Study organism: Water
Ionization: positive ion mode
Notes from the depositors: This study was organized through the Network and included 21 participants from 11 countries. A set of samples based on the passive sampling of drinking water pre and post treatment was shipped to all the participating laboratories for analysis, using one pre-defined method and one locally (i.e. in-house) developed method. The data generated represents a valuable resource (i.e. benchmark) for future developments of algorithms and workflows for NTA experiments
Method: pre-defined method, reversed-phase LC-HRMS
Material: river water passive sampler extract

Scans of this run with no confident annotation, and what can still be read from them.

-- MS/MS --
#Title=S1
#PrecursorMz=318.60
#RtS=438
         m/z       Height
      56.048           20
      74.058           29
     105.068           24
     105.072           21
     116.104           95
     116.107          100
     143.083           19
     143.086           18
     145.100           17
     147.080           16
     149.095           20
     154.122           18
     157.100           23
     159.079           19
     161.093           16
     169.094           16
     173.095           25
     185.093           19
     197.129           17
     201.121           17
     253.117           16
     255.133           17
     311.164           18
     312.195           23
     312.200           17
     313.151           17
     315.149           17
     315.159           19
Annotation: Small ions: 116.107 C6H14NO+.

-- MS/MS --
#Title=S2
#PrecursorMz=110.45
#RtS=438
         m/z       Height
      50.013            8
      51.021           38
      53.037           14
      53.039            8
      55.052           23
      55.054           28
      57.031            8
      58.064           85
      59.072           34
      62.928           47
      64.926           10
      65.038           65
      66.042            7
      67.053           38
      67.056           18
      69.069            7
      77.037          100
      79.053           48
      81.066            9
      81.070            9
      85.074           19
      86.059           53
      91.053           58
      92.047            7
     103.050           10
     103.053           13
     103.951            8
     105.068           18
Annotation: Unknown.

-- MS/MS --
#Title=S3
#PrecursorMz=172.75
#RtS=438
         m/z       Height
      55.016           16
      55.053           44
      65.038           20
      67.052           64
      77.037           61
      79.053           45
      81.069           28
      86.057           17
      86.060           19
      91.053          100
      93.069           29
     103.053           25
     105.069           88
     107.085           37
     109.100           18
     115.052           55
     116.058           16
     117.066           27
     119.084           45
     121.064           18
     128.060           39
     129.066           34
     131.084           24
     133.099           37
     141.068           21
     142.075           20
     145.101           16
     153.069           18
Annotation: Unknown.

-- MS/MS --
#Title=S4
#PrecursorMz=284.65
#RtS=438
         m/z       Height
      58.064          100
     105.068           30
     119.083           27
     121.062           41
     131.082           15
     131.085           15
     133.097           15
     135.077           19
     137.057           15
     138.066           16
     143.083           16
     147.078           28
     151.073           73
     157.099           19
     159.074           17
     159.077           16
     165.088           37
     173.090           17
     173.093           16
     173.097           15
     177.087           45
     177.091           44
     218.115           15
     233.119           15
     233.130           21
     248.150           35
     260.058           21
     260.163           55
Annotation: Unassigned.

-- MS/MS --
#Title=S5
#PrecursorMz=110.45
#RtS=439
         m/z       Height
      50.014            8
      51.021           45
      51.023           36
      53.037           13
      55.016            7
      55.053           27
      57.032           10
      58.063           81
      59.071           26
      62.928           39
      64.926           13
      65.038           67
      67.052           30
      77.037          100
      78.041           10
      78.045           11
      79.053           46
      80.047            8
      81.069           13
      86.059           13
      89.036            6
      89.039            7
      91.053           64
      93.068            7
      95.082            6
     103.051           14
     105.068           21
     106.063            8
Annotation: No annotation.

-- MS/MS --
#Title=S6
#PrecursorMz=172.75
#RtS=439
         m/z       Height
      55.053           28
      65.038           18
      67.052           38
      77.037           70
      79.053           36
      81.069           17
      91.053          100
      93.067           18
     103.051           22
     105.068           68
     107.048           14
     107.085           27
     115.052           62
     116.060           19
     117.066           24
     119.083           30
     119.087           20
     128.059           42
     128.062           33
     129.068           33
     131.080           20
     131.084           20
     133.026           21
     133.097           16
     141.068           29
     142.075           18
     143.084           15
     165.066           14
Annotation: Not annotated.

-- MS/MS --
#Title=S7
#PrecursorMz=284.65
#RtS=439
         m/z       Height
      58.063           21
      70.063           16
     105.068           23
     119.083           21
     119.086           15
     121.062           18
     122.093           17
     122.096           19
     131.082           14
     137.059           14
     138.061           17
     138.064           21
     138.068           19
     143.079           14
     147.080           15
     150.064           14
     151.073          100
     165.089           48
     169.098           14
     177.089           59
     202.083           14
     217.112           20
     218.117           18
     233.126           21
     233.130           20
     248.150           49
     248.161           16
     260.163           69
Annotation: No confident match or formula.

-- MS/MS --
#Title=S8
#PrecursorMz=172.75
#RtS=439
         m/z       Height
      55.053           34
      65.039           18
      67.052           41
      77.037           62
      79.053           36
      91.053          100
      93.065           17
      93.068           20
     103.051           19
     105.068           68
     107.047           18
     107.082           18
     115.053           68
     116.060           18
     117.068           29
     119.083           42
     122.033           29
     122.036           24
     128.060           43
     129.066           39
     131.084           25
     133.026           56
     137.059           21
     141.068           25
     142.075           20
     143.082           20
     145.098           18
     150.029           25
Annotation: No annotation.

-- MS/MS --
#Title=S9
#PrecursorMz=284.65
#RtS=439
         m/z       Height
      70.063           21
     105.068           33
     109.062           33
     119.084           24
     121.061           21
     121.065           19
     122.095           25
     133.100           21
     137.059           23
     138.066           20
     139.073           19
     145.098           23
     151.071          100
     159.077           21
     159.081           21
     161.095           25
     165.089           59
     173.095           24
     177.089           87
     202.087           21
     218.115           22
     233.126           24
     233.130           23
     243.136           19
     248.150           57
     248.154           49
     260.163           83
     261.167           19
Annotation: Unknown.

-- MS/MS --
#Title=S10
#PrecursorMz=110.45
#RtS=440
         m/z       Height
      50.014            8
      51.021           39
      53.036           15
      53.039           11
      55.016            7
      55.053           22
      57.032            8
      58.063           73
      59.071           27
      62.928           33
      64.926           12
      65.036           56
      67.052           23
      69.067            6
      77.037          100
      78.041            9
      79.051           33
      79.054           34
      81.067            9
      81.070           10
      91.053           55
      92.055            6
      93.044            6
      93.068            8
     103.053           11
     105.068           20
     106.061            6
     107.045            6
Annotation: Unknown.

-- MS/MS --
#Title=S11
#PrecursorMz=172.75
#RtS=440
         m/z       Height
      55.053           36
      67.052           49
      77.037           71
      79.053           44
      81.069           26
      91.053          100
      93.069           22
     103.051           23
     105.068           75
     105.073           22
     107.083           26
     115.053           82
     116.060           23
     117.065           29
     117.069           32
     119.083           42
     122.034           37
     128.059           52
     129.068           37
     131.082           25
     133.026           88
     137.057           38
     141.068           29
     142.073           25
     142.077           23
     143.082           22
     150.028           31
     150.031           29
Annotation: Unassigned.

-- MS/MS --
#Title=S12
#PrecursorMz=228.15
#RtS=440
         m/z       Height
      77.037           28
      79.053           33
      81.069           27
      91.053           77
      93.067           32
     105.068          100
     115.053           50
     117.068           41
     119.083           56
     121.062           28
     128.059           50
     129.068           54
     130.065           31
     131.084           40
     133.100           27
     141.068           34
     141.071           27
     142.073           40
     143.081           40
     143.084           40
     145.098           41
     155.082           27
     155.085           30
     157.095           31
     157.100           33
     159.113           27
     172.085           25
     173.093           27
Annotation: Small ions: 155.085 C12H11+, 130.065 C9H8N+.

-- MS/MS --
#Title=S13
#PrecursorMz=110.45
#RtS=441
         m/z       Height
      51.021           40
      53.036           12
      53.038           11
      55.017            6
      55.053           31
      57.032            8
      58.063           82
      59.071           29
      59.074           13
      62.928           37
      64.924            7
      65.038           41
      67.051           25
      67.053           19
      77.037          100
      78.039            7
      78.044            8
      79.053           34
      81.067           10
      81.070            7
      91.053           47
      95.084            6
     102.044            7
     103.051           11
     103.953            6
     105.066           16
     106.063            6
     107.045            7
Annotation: No annotation.

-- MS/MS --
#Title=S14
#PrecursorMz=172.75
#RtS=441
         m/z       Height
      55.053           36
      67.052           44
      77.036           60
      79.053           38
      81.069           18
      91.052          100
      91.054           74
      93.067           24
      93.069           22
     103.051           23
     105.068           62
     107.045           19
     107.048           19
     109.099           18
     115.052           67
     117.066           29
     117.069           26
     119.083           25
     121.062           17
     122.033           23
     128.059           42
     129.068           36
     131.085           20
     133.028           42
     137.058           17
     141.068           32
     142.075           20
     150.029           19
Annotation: No annotation.

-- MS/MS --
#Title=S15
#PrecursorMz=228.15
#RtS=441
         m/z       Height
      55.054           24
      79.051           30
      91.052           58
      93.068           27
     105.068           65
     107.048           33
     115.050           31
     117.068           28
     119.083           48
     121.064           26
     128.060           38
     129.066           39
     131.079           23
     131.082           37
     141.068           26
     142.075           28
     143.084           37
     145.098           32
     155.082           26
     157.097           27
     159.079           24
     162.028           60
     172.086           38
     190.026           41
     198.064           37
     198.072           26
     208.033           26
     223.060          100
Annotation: No confident match or formula.

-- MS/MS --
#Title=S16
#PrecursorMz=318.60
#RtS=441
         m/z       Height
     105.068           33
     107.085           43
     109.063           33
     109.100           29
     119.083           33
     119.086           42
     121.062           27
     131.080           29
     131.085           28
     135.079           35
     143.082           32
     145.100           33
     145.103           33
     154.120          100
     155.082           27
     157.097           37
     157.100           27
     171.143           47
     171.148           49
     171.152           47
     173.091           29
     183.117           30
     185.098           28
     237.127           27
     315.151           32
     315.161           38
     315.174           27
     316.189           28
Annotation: No annotation.

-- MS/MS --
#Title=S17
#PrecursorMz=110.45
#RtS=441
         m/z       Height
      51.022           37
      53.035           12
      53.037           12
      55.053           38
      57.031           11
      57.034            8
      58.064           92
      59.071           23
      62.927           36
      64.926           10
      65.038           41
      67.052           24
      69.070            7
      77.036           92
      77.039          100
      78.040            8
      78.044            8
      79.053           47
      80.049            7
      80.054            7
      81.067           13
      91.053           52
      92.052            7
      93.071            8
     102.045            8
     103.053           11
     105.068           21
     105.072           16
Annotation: Unknown.

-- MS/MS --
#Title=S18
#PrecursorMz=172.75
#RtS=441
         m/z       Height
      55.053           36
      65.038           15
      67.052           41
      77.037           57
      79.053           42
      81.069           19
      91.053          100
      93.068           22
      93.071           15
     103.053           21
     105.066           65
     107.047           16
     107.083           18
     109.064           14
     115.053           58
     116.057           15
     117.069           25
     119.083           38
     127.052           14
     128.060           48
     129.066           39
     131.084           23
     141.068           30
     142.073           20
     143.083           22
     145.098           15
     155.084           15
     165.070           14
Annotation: Not annotated.

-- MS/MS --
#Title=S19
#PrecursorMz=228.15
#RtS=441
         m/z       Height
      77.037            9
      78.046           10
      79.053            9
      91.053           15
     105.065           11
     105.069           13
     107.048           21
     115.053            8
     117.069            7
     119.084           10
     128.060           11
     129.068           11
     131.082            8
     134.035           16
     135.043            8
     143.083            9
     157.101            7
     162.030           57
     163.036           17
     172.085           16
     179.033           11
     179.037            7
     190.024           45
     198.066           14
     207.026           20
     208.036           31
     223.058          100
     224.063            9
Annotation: Unknown.
